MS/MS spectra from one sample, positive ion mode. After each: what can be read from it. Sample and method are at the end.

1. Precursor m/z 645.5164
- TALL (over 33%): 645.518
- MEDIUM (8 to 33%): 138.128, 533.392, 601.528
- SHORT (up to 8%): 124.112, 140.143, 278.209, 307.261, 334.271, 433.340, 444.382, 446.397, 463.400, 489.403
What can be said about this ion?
Losses from the precursor: CO2 to 601.528. Fragments with one fitting formula: 140.143 C9H18N+, 138.128 C9H16N+, 124.112 C8H14N+. Observed at 1300 s.

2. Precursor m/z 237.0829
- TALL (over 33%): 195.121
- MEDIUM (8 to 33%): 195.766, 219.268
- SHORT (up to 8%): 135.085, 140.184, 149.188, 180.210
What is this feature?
Likely calcium adduct ion: CaC8H21O3S+. A better scan would help confirm this. Observed at 1302 s.

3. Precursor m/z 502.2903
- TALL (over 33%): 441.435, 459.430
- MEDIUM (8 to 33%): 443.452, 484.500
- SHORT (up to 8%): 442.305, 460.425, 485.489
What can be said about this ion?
Ion formula C23H46NNaO7P+; adduct and structure open. A better scan would help confirm this. Much of the strong signal is not assigned to this ion. Observed at 1304 s.

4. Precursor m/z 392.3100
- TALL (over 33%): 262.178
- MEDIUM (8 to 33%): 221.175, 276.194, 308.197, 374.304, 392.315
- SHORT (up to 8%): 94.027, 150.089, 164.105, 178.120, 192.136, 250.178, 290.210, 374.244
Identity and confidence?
Formula candidates: C19H42N3O5+ (89% of fragment height). Observed at 1304 s.

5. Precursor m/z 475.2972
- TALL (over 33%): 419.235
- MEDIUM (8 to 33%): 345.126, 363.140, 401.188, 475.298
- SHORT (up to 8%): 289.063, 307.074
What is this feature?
[M+H]+ of C28H43O4P; best candidate, uncertain: bis(2,4-ditert-butylphenyl) hydrogen phosphate, CC(C)(C)c1ccc(OP(=O)(O)Oc2ccc(C(C)(C)C)cc2C(C)(C)C)c(C(C)(C)C)c1. A better scan would help confirm this. Observed at 1305 s.
Possible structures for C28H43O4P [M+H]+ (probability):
- bis(2,4-ditert-butylphenyl) hydrogen phosphate, CC(C)(C)c1ccc(OP(=O)(O)Oc2ccc(C(C)(C)C)cc2C(C)(C)C)c(C(C)(C)C)c1 (0.63)
- none of these (0.37)
Assigned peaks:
- 419.235 C24H36O4P+
- 475.298 C28H44O4P+ precursor

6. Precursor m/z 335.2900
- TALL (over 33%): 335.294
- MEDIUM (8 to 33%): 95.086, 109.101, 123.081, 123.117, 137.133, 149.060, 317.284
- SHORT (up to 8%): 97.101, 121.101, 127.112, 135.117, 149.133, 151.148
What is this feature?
Fragments with one fitting formula: 135.117 C10H15+, 123.117 C9H15+, 121.101 C9H13+, 109.101 C8H13+, 97.101 C7H13+, 95.086 C7H11+. Observed at 1306 s.

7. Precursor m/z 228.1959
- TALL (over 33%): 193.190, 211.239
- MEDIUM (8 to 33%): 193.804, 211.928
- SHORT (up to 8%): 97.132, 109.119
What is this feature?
Best ion formula, uncertain: C13H26NO2+. Much of the strong signal is not assigned to this ion. Observed at 1307 s.

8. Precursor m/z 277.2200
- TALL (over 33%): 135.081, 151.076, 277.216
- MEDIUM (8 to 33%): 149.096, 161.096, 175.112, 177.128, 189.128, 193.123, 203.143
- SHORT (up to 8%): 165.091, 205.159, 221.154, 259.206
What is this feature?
Unassigned. Observed at 1310 s.

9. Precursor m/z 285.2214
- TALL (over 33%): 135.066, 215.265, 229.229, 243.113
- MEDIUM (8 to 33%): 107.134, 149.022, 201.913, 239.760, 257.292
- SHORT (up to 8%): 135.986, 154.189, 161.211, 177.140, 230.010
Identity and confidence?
Ion formula C20H29O+; adduct and structure open. A better scan would help confirm this. Much of the strong signal is not assigned to this ion. Observed at 1311 s.

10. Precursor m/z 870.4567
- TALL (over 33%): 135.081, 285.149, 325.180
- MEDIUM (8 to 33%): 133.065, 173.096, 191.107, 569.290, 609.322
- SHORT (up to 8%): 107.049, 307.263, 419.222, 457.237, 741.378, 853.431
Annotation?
C54H64NO9+; most likely C54H60O9 as [M+NH4]+. No structure assigned. Likely class: Benzene and substituted derivatives. Observed at 1312 s.
Possible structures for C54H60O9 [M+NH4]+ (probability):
- CC1(C)c2ccc(cc2)OCC(O)COc2ccc(cc2)C(C)(C)c2ccc(cc2)OCC(O)COc2ccc(cc2)C(C)(C)c2ccc(cc2)OCC(O)COc2ccc1cc2 (0.16)
- CC(C)(c1ccc(O)cc1)c1ccc(OCC(O)COc2ccc(C(C)(C)c3ccc(OCC(O)COc4ccc(C(C)(C)c5ccc(OCC6CO6)cc5)cc4)cc3)cc2)cc1 (in silico) (0.06)
- C=C(C)c1ccccc1OCC(O)COc1ccc(C(C)(C)c2ccc(OCC(O)COc3ccc(C(C)(C)c4ccc(OCC(O)COc5ccccc5)cc4)cc3)cc2)cc1 (in silico) (0.03)
- none of these (0.75)
Assigned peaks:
- 107.049 C7H7O+
- 133.065 C9H9O+
- 135.081 C9H11O+
- 173.096 C12H13O+
- 191.107 C12H15O2+
- 285.149 C18H21O3+
- 307.263 C20H35O2+
- 325.180 C21H25O3+
- 419.222 C27H31O4+
- 457.237 C30H33O4+
- 569.290 C36H41O6+
- 609.322 C39H45O6+
- 853.431 C54H61O9+

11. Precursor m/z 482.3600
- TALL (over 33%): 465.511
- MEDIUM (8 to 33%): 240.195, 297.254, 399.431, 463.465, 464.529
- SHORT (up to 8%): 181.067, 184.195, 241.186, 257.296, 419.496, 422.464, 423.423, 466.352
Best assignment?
Ion formula C24H53NO6P+; adduct and structure open. A better scan would help confirm this. Observed at 1314 s.

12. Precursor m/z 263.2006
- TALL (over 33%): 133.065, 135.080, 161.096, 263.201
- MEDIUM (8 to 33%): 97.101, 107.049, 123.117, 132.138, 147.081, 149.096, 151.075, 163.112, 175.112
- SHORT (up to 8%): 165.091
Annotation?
C17H27O2+; most likely C17H26O2 as [M+H]+. No structure assigned. Observed at 1315 s.
Assigned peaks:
- 97.101 C7H13+
- 107.049 C7H7O+
- 123.117 C9H15+
- 133.065 C9H9O+
- 135.080 C9H11O+
- 147.081 C10H11O+
- 149.096 C10H13O+
- 151.075 C9H11O2+
- 161.096 C11H13O+
- 163.112 C11H15O+
- 165.091 C10H13O2+
- 175.112 C12H15O+
- 263.201 C17H27O2+ precursor

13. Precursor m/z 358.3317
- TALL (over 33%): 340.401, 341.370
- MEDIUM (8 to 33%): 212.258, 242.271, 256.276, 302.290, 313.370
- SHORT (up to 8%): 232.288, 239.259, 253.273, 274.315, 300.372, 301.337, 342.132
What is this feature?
Ion formula C21H44NO3+; adduct and structure open. A better scan would help confirm this. Much of the strong signal is not assigned to this ion. Observed at 1316 s.

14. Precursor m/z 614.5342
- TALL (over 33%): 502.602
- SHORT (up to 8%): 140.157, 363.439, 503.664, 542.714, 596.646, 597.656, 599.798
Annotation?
Reads as inorganic or metal-containing ion. A better scan would help confirm this. Observed at 1318 s.

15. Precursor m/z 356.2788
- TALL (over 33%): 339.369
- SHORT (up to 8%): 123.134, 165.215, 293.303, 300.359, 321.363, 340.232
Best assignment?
Best ion formula, uncertain: C20H38NO4+. Much of the strong signal is not assigned to this ion. Observed at 1319 s.

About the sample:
Organism or sample type: Homo sapiens
Acquired on: LTQ Orbitrap Velos
Preparation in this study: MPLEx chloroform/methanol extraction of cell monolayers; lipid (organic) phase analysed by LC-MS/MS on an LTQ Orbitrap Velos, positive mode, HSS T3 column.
Material: primary human airway epithelial cells
Method: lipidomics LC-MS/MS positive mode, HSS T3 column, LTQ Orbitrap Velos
Time: 24 h
Treatment: mock infection
Dataset: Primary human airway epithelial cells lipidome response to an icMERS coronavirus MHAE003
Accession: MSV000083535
